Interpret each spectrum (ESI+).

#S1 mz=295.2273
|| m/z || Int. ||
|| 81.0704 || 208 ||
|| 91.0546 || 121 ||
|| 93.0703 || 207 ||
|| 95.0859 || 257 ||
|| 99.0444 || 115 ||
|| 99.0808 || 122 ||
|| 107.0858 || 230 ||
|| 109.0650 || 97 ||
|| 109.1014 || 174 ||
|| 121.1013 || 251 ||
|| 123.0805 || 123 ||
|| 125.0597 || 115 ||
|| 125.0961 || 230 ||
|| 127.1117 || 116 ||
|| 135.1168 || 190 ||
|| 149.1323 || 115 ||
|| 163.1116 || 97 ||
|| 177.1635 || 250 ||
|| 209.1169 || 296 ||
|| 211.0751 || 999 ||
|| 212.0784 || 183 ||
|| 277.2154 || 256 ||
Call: Likely formula C18H30O3 ([M+H]+, ion C18H31O3+). Retention time: 4.4 min.
Annotated peaks: 81.0704 C6H9+ | 91.0546 C7H7+ | 93.0703 C7H9+ | 95.0859 C7H11+ | 99.0444 C5H7O2+ | 99.0808 C6H11O+ | 107.0858 C8H11+ | 109.0650 C7H9O+ | 109.1014 C8H13+ | 121.1013 C9H13+ | 123.0805 C8H11O+ | 125.0597 C7H9O2+ | 125.0961 C8H13O+ | 127.1117 C8H15O+ | 135.1168 C10H15+ | 149.1323 C11H17+ | 163.1116 C11H15O+ | 177.1635 C13H21+ | 209.1169 C12H17O3+ loss of C6H14 | 277.2154 C18H29O2+ loss of H2O

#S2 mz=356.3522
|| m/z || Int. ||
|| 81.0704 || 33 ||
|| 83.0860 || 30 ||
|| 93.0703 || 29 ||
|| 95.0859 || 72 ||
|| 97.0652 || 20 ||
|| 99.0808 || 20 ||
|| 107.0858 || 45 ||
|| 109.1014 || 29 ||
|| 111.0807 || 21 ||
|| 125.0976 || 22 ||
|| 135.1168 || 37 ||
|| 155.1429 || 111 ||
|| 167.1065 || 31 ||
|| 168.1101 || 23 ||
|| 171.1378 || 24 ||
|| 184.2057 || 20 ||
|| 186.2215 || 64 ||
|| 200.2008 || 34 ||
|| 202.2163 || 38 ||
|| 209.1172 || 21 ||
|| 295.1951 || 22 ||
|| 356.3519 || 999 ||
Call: Ion formula probably C22H46NO2+. Retention time: 4.4 min.
Annotated peaks: 81.0704 C6H9+ | 83.0860 C6H11+ | 93.0703 C7H9+ | 95.0859 C7H11+ | 97.0652 C6H9O+ | 99.0808 C6H11O+ | 107.0858 C8H11+ | 109.1014 C8H13+ | 111.0807 C7H11O+ | 135.1168 C10H15+ | 155.1429 C10H19O+ | 171.1378 C10H19O2+ | 184.2057 C12H26N+ | 186.2215 C12H28N+ | 200.2008 C12H26NO+ | 202.2163 C12H28NO+ | 356.3519 C22H46NO2+ (precursor)

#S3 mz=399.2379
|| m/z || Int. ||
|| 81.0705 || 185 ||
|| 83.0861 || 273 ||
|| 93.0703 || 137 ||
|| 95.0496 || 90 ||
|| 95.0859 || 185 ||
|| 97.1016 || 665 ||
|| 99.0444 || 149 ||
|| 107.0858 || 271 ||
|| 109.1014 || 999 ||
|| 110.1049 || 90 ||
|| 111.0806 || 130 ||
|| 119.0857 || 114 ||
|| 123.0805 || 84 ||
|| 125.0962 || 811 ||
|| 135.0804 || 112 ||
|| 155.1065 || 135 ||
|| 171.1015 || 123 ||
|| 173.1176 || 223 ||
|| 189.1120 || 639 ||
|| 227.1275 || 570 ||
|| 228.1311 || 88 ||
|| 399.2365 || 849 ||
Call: Likely formula C21H34O7 ([M+H]+, ion C21H35O7+). Retention time: 4.4 min.
Annotated peaks: 81.0705 C6H9+ | 83.0861 C6H11+ | 93.0703 C7H9+ | 95.0496 C6H7O+ | 95.0859 C7H11+ | 97.1016 C7H13+ | 99.0444 C5H7O2+ | 107.0858 C8H11+ | 109.1014 C8H13+ | 111.0806 C7H11O+ | 119.0857 C9H11+ | 123.0805 C8H11O+ | 125.0962 C8H13O+ | 135.0804 C9H11O+ | 155.1065 C9H15O2+ | 171.1015 C9H15O3+ | 173.1176 C9H17O3+ | 189.1120 C9H17O4+ | 227.1275 C12H19O4+ | 399.2365 C21H35O7+ (precursor)

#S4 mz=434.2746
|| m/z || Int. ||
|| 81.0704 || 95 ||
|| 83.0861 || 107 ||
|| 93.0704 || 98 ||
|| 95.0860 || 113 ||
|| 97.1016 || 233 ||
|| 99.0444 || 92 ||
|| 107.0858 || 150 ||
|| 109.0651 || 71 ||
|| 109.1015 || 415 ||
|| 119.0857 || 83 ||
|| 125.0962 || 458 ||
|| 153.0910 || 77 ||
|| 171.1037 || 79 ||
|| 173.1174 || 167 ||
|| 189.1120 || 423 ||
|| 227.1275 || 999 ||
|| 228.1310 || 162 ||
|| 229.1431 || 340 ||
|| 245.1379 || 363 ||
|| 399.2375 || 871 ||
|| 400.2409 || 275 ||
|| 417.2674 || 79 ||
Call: Likely formula C21H36O8 ([M+NH4]+, ion C21H40NO8+). Retention time: 4.4 min.
Annotated peaks: 81.0704 C6H9+ | 83.0861 C6H11+ | 93.0704 C7H9+ | 95.0860 C7H11+ | 97.1016 C7H13+ | 99.0444 C5H7O2+ | 107.0858 C8H11+ | 109.0651 C7H9O+ | 109.1015 C8H13+ | 119.0857 C9H11+ | 125.0962 C8H13O+ | 153.0910 C9H13O2+ | 173.1174 C9H17O3+ | 189.1120 C9H17O4+ | 227.1275 C12H19O4+ | 229.1431 C12H21O4+ | 245.1379 C12H21O5+ | 399.2375 C21H35O7+ loss of H2O + NH3

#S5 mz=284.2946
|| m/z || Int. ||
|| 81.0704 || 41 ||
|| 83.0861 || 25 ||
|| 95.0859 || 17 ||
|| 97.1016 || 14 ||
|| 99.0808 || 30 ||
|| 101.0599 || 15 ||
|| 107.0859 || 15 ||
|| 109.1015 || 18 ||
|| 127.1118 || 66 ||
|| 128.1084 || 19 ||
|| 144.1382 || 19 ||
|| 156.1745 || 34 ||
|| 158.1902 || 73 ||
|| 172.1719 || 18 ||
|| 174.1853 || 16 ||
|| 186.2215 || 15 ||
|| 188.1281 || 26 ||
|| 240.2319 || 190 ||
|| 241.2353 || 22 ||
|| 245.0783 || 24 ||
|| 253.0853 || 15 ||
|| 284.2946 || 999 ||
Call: Likely formula C18H37NO ([M+H]+, ion C18H38NO+). Retention time: 4.4 min.
Annotated peaks: 81.0704 C6H9+ | 83.0861 C6H11+ | 95.0859 C7H11+ | 97.1016 C7H13+ | 99.0808 C6H11O+ | 107.0859 C8H11+ | 109.1015 C8H13+ | 127.1118 C8H15O+ | 144.1382 C8H18NO+ | 156.1745 C10H22N+ | 158.1902 C10H24N+ | 174.1853 C10H24NO+ | 186.2215 C12H28N+ loss of C6H10O | 240.2319 C15H30NO+ loss of C3H8 | 284.2946 C18H38NO+ (precursor)

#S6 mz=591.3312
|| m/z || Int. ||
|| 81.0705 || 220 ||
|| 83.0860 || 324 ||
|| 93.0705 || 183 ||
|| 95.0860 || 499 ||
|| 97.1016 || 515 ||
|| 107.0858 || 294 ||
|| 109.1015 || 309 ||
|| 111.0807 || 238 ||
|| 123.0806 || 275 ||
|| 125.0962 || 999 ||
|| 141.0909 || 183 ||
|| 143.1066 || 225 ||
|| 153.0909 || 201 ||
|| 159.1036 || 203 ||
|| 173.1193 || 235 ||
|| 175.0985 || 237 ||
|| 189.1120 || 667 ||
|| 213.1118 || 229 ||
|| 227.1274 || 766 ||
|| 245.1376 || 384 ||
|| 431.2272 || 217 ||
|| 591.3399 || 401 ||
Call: Low-mass fragments fit 143.1066 C8H15O2+, 141.0909 C8H13O2+, 125.0962 C8H13O+, 123.0806 C8H11O+, 111.0807 C7H11O+, 109.1015 C8H13+, 107.0858 C8H11+, 97.1016 C7H13+, 95.0860 C7H11+, 93.0705 C7H9+, 83.0860 C6H11+, 81.0705 C6H9+. Retention time: 4.4 min.

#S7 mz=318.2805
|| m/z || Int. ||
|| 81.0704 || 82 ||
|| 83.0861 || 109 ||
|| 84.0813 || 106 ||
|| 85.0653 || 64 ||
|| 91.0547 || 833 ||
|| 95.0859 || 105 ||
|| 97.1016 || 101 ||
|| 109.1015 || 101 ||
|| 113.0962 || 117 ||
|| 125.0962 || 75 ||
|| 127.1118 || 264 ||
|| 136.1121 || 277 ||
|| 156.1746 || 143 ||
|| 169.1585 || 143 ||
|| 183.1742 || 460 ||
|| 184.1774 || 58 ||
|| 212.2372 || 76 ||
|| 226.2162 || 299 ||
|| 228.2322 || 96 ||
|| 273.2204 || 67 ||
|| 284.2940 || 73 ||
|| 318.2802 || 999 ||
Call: Ion formula probably C21H36NO+. Retention time: 4.4 min.
Annotated peaks: 81.0704 C6H9+ | 83.0861 C6H11+ | 84.0813 C5H10N+ | 85.0653 C5H9O+ | 91.0547 C7H7+ | 95.0859 C7H11+ | 97.1016 C7H13+ | 109.1015 C8H13+ | 113.0962 C7H13O+ | 125.0962 C8H13O+ | 127.1118 C8H15O+ | 136.1121 C9H14N+ | 156.1746 C10H22N+ | 169.1585 C11H21O+ | 183.1742 C12H23O+ | 212.2372 C14H30N+ | 226.2162 C14H28NO+ loss of C7H8 | 228.2322 C14H30NO+ loss of C7H6 | 273.2204 C19H29O+ loss of C2H7N | 318.2802 C21H36NO+ (precursor)

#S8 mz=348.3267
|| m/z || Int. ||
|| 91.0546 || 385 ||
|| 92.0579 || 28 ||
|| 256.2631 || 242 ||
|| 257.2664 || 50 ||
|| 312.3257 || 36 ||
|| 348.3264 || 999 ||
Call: Likely formula C23H42NO ([M]+, ion C23H42NO+). Likely class: Benzene and substituted derivatives. Retention time: 4.4 min.
Annotated peaks: 91.0546 C7H7+ | 256.2631 C16H34NO+ loss of C7H8 | 348.3264 C23H42NO+ (precursor)
Structure candidates for C23H42NO [M]+, most likely first: 0.16 CCCCCCCCCCCCC(O)C[N+](C)(C)Cc1ccccc1 (in silico) | 0.84 something else

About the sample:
Listed for the study as a whole: Homo sapiens, environmental samples
Instrument: Orbitrap (Q-Exactive)
Study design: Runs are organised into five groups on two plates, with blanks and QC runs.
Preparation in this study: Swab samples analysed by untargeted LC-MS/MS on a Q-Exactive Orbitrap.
This injection: material: swab
Repository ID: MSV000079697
